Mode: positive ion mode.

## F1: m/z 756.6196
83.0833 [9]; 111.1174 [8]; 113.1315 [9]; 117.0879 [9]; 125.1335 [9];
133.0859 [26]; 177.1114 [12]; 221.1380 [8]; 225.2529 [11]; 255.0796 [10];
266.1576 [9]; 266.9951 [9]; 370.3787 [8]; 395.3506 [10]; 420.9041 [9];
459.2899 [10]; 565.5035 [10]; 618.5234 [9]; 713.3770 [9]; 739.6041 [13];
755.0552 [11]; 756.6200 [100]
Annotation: Small ions: 125.1335 C9H17+, 113.1315 C8H17+, 111.1174 C8H15+. No formula scored well. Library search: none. Observed at 9.4 min.

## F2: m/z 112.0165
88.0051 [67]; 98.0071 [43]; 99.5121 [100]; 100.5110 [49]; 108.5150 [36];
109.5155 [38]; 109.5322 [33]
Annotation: Tentative composition CH7NO3P+. This scan alone may not settle the call. Much of the strong signal is not assigned to this ion. Observed at 9.8 min.

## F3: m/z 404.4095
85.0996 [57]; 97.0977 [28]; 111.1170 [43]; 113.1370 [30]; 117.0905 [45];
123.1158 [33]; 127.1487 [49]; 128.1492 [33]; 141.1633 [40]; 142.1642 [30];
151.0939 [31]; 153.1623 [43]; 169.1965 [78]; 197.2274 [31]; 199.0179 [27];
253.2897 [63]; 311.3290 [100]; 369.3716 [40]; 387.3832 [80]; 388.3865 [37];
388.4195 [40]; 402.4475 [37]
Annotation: Precursor loses NH3 to 387.3832, H2O + NH3 to 369.3716. Small ions: 153.1623 C11H21+, 141.1633 C10H21+, 127.1487 C9H19+, 111.1170 C8H15+. No formula scored well. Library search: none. Observed at 9.7 min.

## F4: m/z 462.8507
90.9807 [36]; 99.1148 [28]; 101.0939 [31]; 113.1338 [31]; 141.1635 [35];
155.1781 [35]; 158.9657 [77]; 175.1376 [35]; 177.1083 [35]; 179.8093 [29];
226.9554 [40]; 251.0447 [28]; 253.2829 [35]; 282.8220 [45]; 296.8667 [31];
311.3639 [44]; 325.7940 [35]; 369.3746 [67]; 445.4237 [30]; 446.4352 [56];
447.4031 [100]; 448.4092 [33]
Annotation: Small ions: 155.1781 C11H23+, 141.1635 C10H21+, 113.1338 C8H17+. No formula scored well. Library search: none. Observed at 9.9 min.

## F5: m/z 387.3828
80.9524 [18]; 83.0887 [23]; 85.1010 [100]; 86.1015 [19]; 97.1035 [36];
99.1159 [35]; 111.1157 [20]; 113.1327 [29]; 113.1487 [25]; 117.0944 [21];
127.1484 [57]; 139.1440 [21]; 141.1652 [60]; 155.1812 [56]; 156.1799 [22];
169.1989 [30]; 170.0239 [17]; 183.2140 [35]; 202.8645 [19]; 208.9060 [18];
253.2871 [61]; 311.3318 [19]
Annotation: Small ions: 127.1484 C9H19+, 113.1327 C8H17+, 111.1157 C8H15+, 99.1159 C7H15+, 85.1010 C6H13+. No formula scored well. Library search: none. Observed at 9.7 min.

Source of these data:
Species named by the depositors: Homo sapiens
Acquired on: maXis
Method: UPLC-Q-TOF maXis positive mode
Material: personal beauty product
Project: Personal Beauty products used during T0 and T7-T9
